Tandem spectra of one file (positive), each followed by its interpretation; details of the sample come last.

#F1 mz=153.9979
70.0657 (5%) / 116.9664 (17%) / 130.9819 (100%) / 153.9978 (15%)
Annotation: Reads as inorganic or metal-containing ion. (p = 0.80). Eluted at 0.8 min.

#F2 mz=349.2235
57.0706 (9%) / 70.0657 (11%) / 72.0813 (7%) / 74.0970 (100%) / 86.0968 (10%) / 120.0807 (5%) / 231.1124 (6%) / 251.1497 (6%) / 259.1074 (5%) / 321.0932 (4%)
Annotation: Fragments with one fitting formula: 86.0968 C5H12N+, 74.0970 C4H12N+, 72.0813 C4H10N+, 70.0657 C4H8N+. Tentative formulas, best first: C18H29N4O3+ (score 0.49, explains 64%). Eluted at 0.8 min.

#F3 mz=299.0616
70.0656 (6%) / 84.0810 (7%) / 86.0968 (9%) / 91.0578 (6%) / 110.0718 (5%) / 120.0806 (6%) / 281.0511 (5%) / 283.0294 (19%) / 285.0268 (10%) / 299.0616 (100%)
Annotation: Reads as metal adduct ion. (p = 0.50). Eluted at 0.9 min.

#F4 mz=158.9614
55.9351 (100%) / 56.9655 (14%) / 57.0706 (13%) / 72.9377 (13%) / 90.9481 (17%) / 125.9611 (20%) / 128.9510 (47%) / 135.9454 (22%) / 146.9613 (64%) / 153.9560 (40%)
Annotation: Reads as inorganic or metal-containing ion. (p = 0.80). Eluted at 0.9 min.

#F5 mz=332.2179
70.0658 (6%) (C4H8N+) / 72.0814 (9%) (C4H10N+) / 74.0607 (29%) (C3H8NO+) / 86.0969 (100%) (C5H12N+) / 118.0864 (8%) (C5H12NO2+) / 142.1228 (15%) (C8H16NO+) / 173.1286 (12%) (C8H17N2O2+) / 187.1441 (31%) (C9H19N2O2+) / 215.1389 (13%) (C10H19N2O3+) / 219.1339 (30%) (C9H19N2O4+)
Annotation: [M+H]+ of C15H29N3O5; a weak lead is Ile-Thr-Val, CCC(C)C(N)C(=O)NC(C(=O)NC(C(=O)O)C(C)C)C(C)O or something close to it. (p = 0.52). Eluted at 0.9 min.
Possible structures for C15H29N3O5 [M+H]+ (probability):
  Ile-Thr-Val, CCC(C)C(N)C(=O)NC(C(=O)NC(C(=O)O)C(C)C)C(C)O (0.41)
  Leu-Thr-Val, CC(C)CC(N)C(=O)NC(C(=O)NC(C(=O)O)C(C)C)C(C)O (0.07)
  other (0.52)

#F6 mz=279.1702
69.0705 (6%) (C5H9+) / 70.0657 (11%) (C4H8N+) / 86.0969 (100%) (C5H12N+) / 120.0809 (24%) (C8H10N+) / 166.0860 (4%) (C9H12NO2+)
Annotation: [M+H]+ of C15H22N2O3; a weak lead is H-Leu-Phe-OH, CC(C)CC(N)C(=O)NC(Cc1ccccc1)C(=O)O or something close to it. (p = 0.52). Eluted at 1.0 min.
Possible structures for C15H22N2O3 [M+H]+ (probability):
  H-Leu-Phe-OH, CC(C)CC(N)C(=O)NC(Cc1ccccc1)C(=O)O (0.52)
  H-Ile-Phe, CCC(C)C(N)C(=O)NC(Cc1ccccc1)C(=O)O (0.06)
  other (0.42)

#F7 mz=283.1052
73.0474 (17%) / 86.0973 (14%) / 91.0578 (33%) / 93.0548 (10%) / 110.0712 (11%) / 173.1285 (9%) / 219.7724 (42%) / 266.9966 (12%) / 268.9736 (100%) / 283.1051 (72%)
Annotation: The ion is C14H16N2NaO3+. This ion alone may not settle the call. Some main peaks are unassigned, so the spectrum may be mixed. Eluted at 1.0 min.

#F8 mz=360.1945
56.0502 (8%) (C3H6N+) / 70.0657 (100%) (C4H8N+) / 86.0970 (20%) (C5H12N+) / 104.0532 (26%) (C4H10NS+) / 226.0031 (10%) / 228.0190 (6%) / 229.1547 (56%) (C11H21N2O3+) / 253.9979 (12%) / 272.0087 (11%) / 360.1920 (6%) (C16H30N3O4S+ precursor)
Annotation: C16H30N3O4S+; most likely C16H29N3O4S as [M+H]+. No structure assigned. (p = 0.85). Eluted at 1.0 min.
Possible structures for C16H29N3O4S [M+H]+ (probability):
  Met-Pro-Leu, CSCCC(N)C(=O)N1CCCC1C(=O)NC(CC(C)C)C(=O)O (0.20)
  Met-Pro-Ile, CCC(C)C(NC(=O)C1CCCN1C(=O)C(N)CCSC)C(=O)O (0.17)
  other (0.63)

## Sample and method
Listed for the study as a whole: Botrytis cinerea, Bacillus subtilis
Mass spectrometer: Q Exactive HF
Study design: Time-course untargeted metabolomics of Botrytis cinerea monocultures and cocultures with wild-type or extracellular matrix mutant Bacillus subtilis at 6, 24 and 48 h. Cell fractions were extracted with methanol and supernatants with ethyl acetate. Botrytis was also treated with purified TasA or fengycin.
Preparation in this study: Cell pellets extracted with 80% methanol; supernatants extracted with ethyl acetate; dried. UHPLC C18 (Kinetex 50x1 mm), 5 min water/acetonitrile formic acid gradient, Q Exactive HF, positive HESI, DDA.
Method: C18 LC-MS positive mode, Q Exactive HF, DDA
Title: Botrytis-Bacillus - Interaction
